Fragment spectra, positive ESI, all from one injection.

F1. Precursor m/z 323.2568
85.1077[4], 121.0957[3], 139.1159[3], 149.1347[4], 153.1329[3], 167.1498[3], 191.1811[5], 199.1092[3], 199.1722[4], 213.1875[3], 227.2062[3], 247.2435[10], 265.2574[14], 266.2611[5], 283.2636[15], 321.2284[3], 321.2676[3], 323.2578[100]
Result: Ion formula probably C20H35O3+. RT 6.3 min.

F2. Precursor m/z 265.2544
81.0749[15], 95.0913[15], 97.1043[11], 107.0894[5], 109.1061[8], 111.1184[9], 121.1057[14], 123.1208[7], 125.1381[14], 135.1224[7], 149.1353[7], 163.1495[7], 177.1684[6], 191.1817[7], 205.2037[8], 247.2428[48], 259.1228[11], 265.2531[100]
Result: Ion formula probably C18H33O+. RT 6.3 min.

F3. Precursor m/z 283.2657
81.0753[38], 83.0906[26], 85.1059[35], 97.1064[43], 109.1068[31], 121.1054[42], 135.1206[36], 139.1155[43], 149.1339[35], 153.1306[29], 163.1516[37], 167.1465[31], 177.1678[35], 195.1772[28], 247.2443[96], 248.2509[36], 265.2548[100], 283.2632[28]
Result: Composition C18H35O2+; not identified further. A better scan would help confirm this. Much of the strong signal is not assigned to this ion. RT 6.3 min.

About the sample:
Organism: Homo sapiens
Acquired on: impact
Extract: ethanol-water (9:1)
Time: day 18
Clinical group: healthy
Material: feces
Method: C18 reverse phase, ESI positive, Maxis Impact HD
Study: Malawi Legume Study
MassIVE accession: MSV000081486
